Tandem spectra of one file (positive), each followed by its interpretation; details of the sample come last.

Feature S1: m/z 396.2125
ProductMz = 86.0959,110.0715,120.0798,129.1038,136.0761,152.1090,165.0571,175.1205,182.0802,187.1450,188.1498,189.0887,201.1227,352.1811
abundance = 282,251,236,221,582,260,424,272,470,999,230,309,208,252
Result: Tentative composition C19H30N3O6+. Elutes at 1.8 min.
Structure candidates for C19H29N3O6 [M+H]+, most likely first: Thr-Ile-Tyr, CCC(C)C(NC(=O)C(N)C(C)O)C(=O)NC(Cc1ccc(O)cc1)C(=O)O 0.07 | Leu-Thr-Tyr, CC(C)CC(N)C(=O)NC(C(=O)NC(Cc1ccc(O)cc1)C(=O)O)C(C)O 0.05 | Thr-Leu-Tyr, CC(C)CC(NC(=O)C(N)C(C)O)C(=O)NC(Cc1ccc(O)cc1)C(=O)O 0.03 | not listed 0.85
Peaks: 86.0959 C5H12N+ | 110.0715 C5H8N3+ | 129.1038 C6H13N2O+ | 136.0761 C8H10NO+ | 165.0571 C12H7N+• | 187.1450 C9H19N2O2+ | 189.0887 C7H13N2O4+ | 201.1227 C9H17N2O3+

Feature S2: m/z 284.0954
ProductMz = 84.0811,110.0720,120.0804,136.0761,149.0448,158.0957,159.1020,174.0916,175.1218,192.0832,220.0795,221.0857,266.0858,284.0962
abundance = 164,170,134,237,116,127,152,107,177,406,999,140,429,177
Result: Likely formula C13H17NO4S ([M+H]+, ion C13H18NO4S+). A better scan would help confirm this. Elutes at 1.8 min.
Peaks: 84.0811 C5H10N+ | 120.0804 C8H10N+ | 136.0761 C8H10NO+ | 159.1020 C8H15O3+ | 174.0916 C11H12NO+ | 220.0795 C12H14NOS+ (CH2O2 + H2O lost) | 266.0858 C13H16NO3S+ (H2O lost) | 284.0962 C13H18NO4S+ (precursor)

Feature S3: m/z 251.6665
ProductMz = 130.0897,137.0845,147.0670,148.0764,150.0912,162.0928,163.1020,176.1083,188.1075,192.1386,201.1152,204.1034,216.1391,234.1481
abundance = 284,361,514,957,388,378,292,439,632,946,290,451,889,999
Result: No confident match or formula. Elutes at 1.9 min.

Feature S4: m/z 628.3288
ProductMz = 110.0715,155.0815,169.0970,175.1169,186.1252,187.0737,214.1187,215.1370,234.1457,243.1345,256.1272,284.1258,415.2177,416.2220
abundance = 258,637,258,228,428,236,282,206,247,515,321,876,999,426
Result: Likely formula C27H45N7O10 ([M+H]+, ion C27H46N7O10+). A better scan would help confirm this. Elutes at 1.9 min.
Peaks: 110.0715 C5H8N3+ | 155.0815 C7H11N2O2+ | 169.0970 C8H13N2O2+ | 186.1252 C8H16N3O2+ | 187.0737 C8H7N6+ | 214.1187 C9H16N3O3+

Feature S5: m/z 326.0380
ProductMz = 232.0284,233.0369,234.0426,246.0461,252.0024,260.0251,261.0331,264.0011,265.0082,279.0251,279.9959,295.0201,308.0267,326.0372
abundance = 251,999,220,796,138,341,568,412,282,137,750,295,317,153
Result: [M+H]+ of C11H11N5O3S2, probably Urothion, CSc1c(C(O)CO)sc2nc3nc(N)[nH]c(=O)c3nc12. Elutes at 1.6 min.
Structure candidates for C11H11N5O3S2 [M+H]+, most likely first: Urothion, CSc1c(C(O)CO)sc2nc3nc(N)[nH]c(=O)c3nc12 0.77 | not listed 0.23
Peaks: 232.0284 C9H6N5OS+ (C2H6O2S lost) | 246.0461 C10H8N5OS+ (CH4O2S lost) | 252.0024 C8H6N5OS2+ (C3H6O2 lost) | 260.0251 C10H6N5O2S+ (CH6OS lost) | 261.0331 C10H7N5O2S+• | 264.0011 C9H6N5OS2+ (C2H6O2 lost) | 265.0082 C9H7N5OS2+• | 279.0251 C10H9N5OS2+• | 279.9959 C9H6N5O2S2+ (C2H6O lost) | 295.0201 C10H9N5O2S2+• | 308.0267 C11H10N5O2S2+ (H2O lost) | 326.0372 C11H12N5O3S2+ (precursor)

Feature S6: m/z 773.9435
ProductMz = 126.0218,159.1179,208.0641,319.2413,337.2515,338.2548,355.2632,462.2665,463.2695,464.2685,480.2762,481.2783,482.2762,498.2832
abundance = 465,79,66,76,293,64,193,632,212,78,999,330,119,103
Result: Low-mass fragments fit 159.1179 C12H15+. Elutes at 2.1 min.

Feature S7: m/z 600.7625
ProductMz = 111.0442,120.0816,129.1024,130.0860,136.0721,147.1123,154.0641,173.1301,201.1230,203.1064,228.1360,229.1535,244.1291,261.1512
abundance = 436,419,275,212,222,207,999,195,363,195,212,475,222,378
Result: Low-mass fragments fit 147.1123 C6H15N2O2+, 120.0816 C8H10N+. Commonly read as 120.0816 (phenylalanine immonium), though other structures fit. Elutes at 1.8 min.

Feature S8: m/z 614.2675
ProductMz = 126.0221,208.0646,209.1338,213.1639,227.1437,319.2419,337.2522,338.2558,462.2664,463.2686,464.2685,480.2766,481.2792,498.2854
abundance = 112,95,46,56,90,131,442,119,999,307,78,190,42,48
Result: Tentative composition C26H48NO11S2+. This ion alone may not settle the call. Elutes at 2.1 min.
Peaks: 126.0221 C2H8NO3S+ | 208.0646 C7H14NO4S+ | 209.1338 C16H17+ | 213.1639 C16H21+ | 227.1437 C16H19O+ | 319.2419 C24H31+ | 337.2522 C24H33O+

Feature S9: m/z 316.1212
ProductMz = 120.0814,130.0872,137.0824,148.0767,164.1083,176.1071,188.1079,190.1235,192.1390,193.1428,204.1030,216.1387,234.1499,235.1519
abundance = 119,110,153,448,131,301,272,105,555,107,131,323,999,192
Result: Candidate ion formulas, none certain: C14H22NO5S+ (95% of fragment height). If right, neutral C14H21NO5S, [M+H]+. If C14H22NO5S+: main product ions: 234.1499 C14H20NO2+, 216.1387 C14H18NO+, 204.1030 C12H14NO2+, 192.1390 C12H18NO+, 190.1235 C12H16NO+, 188.1079 C12H14NO+, 176.1071 C11H14NO+, 164.1083 C10H14NO+, 148.0767 C9H10NO+, 137.0824 C5H13O4+, 130.0872 C6H12NO2+, 120.0814 C8H10N+. Elutes at 1.9 min.

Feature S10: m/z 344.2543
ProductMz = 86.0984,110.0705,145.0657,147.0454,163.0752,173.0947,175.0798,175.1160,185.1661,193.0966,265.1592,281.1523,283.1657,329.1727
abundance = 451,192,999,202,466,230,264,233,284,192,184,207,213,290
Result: Tentative composition C17H34N3O4+. A better scan would help confirm this. Elutes at 2.0 min.
Peaks: 110.0705 C5H8N3+ | 145.0657 C10H9O+ | 147.0454 C9H7O2+ | 163.0752 C10H11O2+ | 173.0947 C10H11N3+• | 185.1661 C10H21N2O+

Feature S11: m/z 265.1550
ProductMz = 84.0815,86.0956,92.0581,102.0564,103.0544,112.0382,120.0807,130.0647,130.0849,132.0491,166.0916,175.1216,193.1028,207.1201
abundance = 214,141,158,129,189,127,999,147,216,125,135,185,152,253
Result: Likely formula C14H20N2O3 ([M+H]+, ion C14H21N2O3+). Elutes at 1.8 min.
Peaks: 84.0815 C5H10N+ | 86.0956 C5H12N+ | 102.0564 C4H8NO2+ | 103.0544 C8H7+ | 120.0807 C8H10N+ | 130.0647 C9H8N+

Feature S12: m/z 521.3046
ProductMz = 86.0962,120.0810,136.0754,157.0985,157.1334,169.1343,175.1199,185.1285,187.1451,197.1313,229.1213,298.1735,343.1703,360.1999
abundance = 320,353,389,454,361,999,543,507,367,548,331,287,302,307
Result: Low-mass fragments fit 120.0810 C8H10N+, 86.0962 C5H12N+. Commonly read as 120.0810 (phenylalanine immonium), 86.0962 (leucine or isoleucine immonium), though other structures fit. Elutes at 1.9 min.

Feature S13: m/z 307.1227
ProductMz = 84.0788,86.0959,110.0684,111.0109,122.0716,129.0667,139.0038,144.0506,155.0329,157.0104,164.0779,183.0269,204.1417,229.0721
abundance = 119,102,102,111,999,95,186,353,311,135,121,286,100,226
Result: Likely formula C14H18N4O2S ([M+H]+, ion C14H19N4O2S+). A better scan would help confirm this. Elutes at 0.7 min.
Structure candidates for C14H19N4O2S [M]+, most likely first: CC(=O)OCCc1sc[n+](Cc2cnc(C)nc2N)c1C 0.07 | CC(=O)Nc1ccc(C[n+]2csc(CCO)c2C)c(N)n1 0.06 | not listed 0.87
Peaks: 86.0959 C5H12N+ | 122.0716 C6H8N3+ | 129.0667 C5H9N2O2+ | 183.0269 C12H7S+ | 229.0721 C11H9N4O2+ (C3H10S lost)

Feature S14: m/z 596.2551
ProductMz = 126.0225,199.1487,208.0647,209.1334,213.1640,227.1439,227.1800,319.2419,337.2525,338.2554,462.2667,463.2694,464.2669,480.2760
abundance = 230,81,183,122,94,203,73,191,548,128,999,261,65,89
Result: [M+H]+ of C26H45NO10S2; a weak lead is 3-Sulfocholyltaurine, CC(CCC(=O)NCCS(=O)(=O)O)C1CCC2C3C(O)CC4CC(OS(=O)(=O)O)CCC4(C)C3CC(O)C12C or something close to it. Class: Steroids and steroid derivatives. Elutes at 2.1 min.
Structure candidates for C26H45NO10S2 [M+H]+, most likely first: 3-Sulfocholyltaurine, CC(CCC(=O)NCCS(=O)(=O)O)C1CCC2C3C(O)CC4CC(OS(=O)(=O)O)CCC4(C)C3CC(O)C12C 0.40 | CC(CCC(=O)NCCS(=O)(=O)O)C1CCC2C3C(OS(=O)(=O)O)CC4CC(O)CCC4(C)C3CC(O)C12C 0.13 | CC(CCC(=O)NCCS(=O)(=O)O)C1CCC2C3C(OS(=O)(=O)O)C(O)C4CC(O)CCC4(C)C3CCC12C 0.06 | not listed 0.41
Peaks: 126.0225 C2H8NO3S+ | 199.1487 C15H19+ | 208.0647 C7H14NO4S+ | 209.1334 C16H17+ | 213.1640 C16H21+ | 227.1439 C16H19O+ | 227.1800 C17H23+ | 319.2419 C24H31+ | 337.2525 C24H33O+

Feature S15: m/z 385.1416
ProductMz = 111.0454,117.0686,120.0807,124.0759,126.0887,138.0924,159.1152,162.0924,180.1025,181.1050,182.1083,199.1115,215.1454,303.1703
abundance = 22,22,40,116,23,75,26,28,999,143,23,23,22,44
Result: Tentative composition C17H25N2O6S+. A better scan would help confirm this. Elutes at 2.0 min.
Peaks: 124.0759 C7H10NO+ | 138.0924 C8H12NO+ | 180.1025 C10H14NO2+ | 303.1703 C17H23N2O3+ (H2O3S lost)

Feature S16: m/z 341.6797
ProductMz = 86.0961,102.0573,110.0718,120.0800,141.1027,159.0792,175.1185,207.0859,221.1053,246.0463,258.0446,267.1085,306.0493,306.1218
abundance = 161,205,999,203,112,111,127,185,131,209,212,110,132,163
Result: Low-mass fragments fit 86.0961 C5H12N+. Commonly read as 86.0961 (leucine or isoleucine immonium), though other structures fit. Elutes at 1.8 min.

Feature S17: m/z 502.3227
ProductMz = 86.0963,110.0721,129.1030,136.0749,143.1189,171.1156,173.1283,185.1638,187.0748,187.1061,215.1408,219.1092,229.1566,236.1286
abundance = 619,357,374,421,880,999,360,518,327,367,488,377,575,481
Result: Tentative composition C23H44N5O7+. A better scan would help confirm this. Elutes at 2.0 min.
Peaks: 86.0963 C5H12N+ | 110.0721 C5H8N3+ | 129.1030 C6H13N2O+ | 143.1189 C7H15N2O+ | 173.1283 C8H17N2O2+ | 215.1408 C10H19N2O3+ | 219.1092 C7H15N4O4+ | 229.1566 C11H21N2O3+ | 236.1286 C13H18NO3+

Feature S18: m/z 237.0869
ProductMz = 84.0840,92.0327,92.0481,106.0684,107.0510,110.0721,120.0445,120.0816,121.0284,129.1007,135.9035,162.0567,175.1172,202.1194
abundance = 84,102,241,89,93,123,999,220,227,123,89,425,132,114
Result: Tentatively 2-[(4-acetamidobenzoyl)amino]acetic acid, CC(=O)Nc1ccc(C(=O)NCC(=O)O)cc1 (C11H12N2O4, [M+H]+). Elutes at 1.6 min.
Structure candidates for C11H12N2O4 [M+H]+, most likely first: 2-[(4-acetamidobenzoyl)amino]acetic acid, CC(=O)Nc1ccc(C(=O)NCC(=O)O)cc1 0.62 | not listed 0.38
Peaks: 120.0445 C7H6NO+ | 120.0816 C8H10N+ | 121.0284 C7H5O2+ | 162.0567 C9H8NO2+ (C2H5NO2 lost)

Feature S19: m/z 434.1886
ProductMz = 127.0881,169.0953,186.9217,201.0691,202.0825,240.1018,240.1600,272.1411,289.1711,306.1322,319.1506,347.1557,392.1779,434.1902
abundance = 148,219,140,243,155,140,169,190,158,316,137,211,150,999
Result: Likely formula C17H31N5O4S2 ([M+H]+, ion C17H32N5O4S2+). A better scan would help confirm this. Elutes at 0.5 min.
Peaks: 127.0881 C6H11N2O+ | 169.0953 C6H11N5O+• | 202.0825 C7H12N3O4+ | 240.1018 C7H18N3O4S+ | 240.1600 C13H22NO3+ | 289.1711 C12H25N4O2S+ | 306.1322 C12H24N3O2S2+ | 319.1506 C14H27N2O2S2+ | 392.1779 C15H30N5O3S2+ (C2H2O lost) | 434.1902 C17H32N5O4S2+ (precursor)

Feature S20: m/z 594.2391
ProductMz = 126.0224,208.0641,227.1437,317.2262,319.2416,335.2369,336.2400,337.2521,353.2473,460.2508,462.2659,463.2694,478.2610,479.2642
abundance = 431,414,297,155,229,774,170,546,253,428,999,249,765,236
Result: Tentative composition C26H44NO10S2+. Class: Steroids and steroid derivatives. Elutes at 2.0 min.
Structure candidates for C26H43NO10S2 [M+H]+, most likely first: CC(CCC(=O)NCCS(=O)(=O)O)C1CCC2C3C(O)C=C4CC(OS(=O)(=O)O)CCC4(C)C3CC(O)C12C 0.30 | not listed 0.70
Peaks: 126.0224 C2H8NO3S+ | 208.0641 C7H14NO4S+ | 227.1437 C16H19O+ | 317.2262 C24H29+ | 319.2416 C24H31+ | 335.2369 C24H31O+ | 337.2521 C24H33O+ | 353.2473 C24H33O2+ | 460.2508 C23H40O7S+•

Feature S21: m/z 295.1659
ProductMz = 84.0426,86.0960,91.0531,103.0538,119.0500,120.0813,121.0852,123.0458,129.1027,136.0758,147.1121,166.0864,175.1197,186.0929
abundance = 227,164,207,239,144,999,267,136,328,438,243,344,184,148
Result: Likely formula C15H22N2O4 ([M+H]+, ion C15H23N2O4+). Elutes at 1.7 min.
Peaks: 86.0960 C5H12N+ | 103.0538 C8H7+ | 119.0500 C8H7O+ | 120.0813 C8H10N+ | 129.1027 C6H13N2O+ | 136.0758 C8H10NO+ | 147.1121 C6H15N2O2+ | 166.0864 C9H12NO2+ | 186.0929 C12H12NO+

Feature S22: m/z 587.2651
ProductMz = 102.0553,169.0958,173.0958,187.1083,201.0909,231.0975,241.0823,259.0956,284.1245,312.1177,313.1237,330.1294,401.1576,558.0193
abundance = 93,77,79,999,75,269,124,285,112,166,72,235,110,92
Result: Likely formula C24H38N6O11 ([M+H]+, ion C24H39N6O11+). Elutes at 0.8 min.
Structure candidates for C24H38N6O11 [M+H]+, most likely first: CC(NC(=O)C1CCCN1C(=O)C(C)NC(=O)C(C)NC(=O)C(CCC(=O)O)NC(=O)C(N)CCC(=O)O)C(=O)O (in silico) 0.20 | not listed 0.80
Peaks: 102.0553 C4H8NO2+ | 173.0958 C12H13O+ | 187.1083 C8H15N2O3+ | 201.0909 C13H13O2+ | 231.0975 C9H15N2O5+ | 284.1245 C12H18N3O5+ | 330.1294 C13H20N3O7+ | 401.1576 C17H25N2O9+

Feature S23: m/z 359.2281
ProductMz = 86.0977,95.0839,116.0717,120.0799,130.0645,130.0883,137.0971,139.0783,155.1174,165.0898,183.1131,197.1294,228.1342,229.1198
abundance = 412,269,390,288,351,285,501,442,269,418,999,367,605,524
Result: Likely formula C16H30N4O5 ([M+H]+, ion C16H31N4O5+). Elutes at 1.8 min.
Peaks: 86.0977 C5H12N+ | 116.0717 C5H10NO2+ | 130.0645 C9H8N+ | 137.0971 C9H13O+ | 155.1174 C8H15N2O+ | 165.0898 C8H11N3O+• | 183.1131 C9H15N2O2+ | 197.1294 C10H17N2O2+ | 228.1342 C10H18N3O3+ | 229.1198 C10H17N2O4+

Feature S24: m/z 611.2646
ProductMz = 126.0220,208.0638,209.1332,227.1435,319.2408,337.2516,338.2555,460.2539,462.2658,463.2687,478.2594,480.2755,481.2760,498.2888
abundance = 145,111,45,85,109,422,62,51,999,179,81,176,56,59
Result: Likely formula C26H43NO10S2 ([M+NH4]+, ion C26H47N2O10S2+). A better scan would help confirm this. Elutes at 2.0 min.
Peaks: 126.0220 C2H8NO3S+ | 208.0638 C7H14NO4S+ | 227.1435 C16H19O+

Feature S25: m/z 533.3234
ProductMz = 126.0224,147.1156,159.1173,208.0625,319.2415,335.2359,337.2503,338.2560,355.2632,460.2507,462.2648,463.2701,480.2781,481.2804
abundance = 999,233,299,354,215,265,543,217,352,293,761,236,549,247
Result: [M+NH4]+ of C26H45NO7S; probably taurohyocholic acid, CC(CCC(=O)NCCS(=O)(=O)O)C1CCC2C3C(O)C(O)C4CC(O)CCC4(C)C3CCC12C or a near isomer. Class: Steroids and steroid derivatives. Elutes at 2.1 min.
Structure candidates for C26H45NO7S [M+NH4]+, most likely first: taurohyocholic acid, CC(CCC(=O)NCCS(=O)(=O)O)C1CCC2C3C(O)C(O)C4CC(O)CCC4(C)C3CCC12C 0.40 | CC(CCC(=O)NCCS(=O)(=O)O)C1CCC2C3(O)CCC4CC(O)CCC4(C)C3CC(O)C12C 0.11 | CC(CCC(=O)NCCS(=O)(=O)O)C1CCC2(O)C3C(O)CC4CC(O)CCC4(C)C3CCC12C 0.06 | CC(CCC(=O)NCCS(=O)(=O)O)C1CCC2C3C(O)CC4CC(O)CCC4(C)C3(O)CCC12C 0.04 | not listed 0.39
Peaks: 126.0224 C2H8NO3S+ | 159.1173 C12H15+ | 208.0625 C10H10NO4+ | 337.2503 C19H33N2O3+ | 355.2632 C24H35O2+ | 460.2507 C23H40O7S+• | 480.2781 C26H42NO5S+ (2 H2O + NH3 lost)

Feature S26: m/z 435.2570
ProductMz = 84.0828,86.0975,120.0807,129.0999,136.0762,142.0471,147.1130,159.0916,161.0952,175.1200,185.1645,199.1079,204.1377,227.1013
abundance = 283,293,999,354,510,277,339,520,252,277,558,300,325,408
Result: Tentative composition C22H35N4O5+. This spectrum alone may not be enough to confirm it. Elutes at 1.9 min.
Peaks: 86.0975 C5H12N+ | 120.0807 C8H10N+ | 136.0762 C8H10NO+ | 147.1130 C6H15N2O2+ | 159.0916 C10H11N2+ | 161.0952 C9H11N3+• | 175.1200 C6H15N4O2+ | 185.1645 C10H21N2O+ | 199.1079 C9H15N2O3+

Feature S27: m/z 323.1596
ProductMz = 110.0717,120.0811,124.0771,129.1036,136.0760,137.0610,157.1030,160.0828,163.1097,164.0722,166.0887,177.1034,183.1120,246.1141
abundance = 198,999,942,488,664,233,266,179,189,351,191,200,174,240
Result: Tentative composition C16H23N2O5+. Elutes at 1.9 min.
Structure candidates for C16H22N2O5 [M+H]+, most likely first: CC(C)(C)OC(=O)NC(Cc1ccccc1)C(=O)NCC(=O)O 0.23 | CC(C)(C)OC(=O)NCC(=O)NC(Cc1ccccc1)C(=O)O 0.14 | not listed 0.63
Peaks: 120.0811 C8H10N+ | 124.0771 C7H10NO+ | 129.1036 C6H13N2O+ | 136.0760 C8H10NO+ | 137.0610 C8H9O2+ | 164.0722 C9H10NO2+ | 177.1034 C10H13N2O+ | 183.1120 C9H15N2O2+ | 246.1141 C14H16NO3+ (C2H7NO2 lost)

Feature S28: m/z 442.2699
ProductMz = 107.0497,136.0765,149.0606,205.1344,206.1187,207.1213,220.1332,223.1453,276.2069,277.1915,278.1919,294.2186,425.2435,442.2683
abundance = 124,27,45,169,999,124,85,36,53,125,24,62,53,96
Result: Likely formula C25H35N3O4 ([M+H]+, ion C25H36N3O4+). Elutes at 2.0 min.
Structure candidates for C25H35N3O4 [M+H]+, most likely first: NCCCCN(CCCNC(=O)CCc1ccc(O)cc1)C(=O)CCc1ccc(O)cc1 (in silico) 0.11 | O=C(CCc1ccc(O)cc1)NCCCCNCCCNC(=O)CCc1ccc(O)cc1 (in silico) 0.05 | not listed 0.84
Peaks: 107.0497 C7H7O+ | 149.0606 C9H9O2+ | 205.1344 C12H17N2O+ | 206.1187 C12H16NO2+ | 220.1332 C13H18NO2+ | 276.2069 C16H26N3O+ | 277.1915 C16H25N2O2+ | 294.2186 C16H28N3O2+ | 425.2435 C25H33N2O4+ (NH3 lost) | 442.2683 C25H36N3O4+ (precursor)

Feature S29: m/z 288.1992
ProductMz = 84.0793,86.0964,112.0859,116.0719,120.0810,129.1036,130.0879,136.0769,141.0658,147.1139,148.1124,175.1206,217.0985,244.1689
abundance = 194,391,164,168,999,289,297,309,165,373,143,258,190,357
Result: Low-mass fragments fit 136.0769 C8H10NO+, 130.0879 C6H12NO2+, 116.0719 C5H10NO2+, 86.0964 C5H12N+. Commonly read as 136.0769 (tyrosine immonium), 86.0964 (leucine or isoleucine immonium), though other structures fit. Elutes at 1.8 min.

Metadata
Species: Mus musculus
Instrument: impact
Material: feces
Genotype: ApoE knockout
Project: ApoE-Knockout Mice Hypoxia Antibiotics
Keywords: Fecal, Mouse, Hypoxia
Accession: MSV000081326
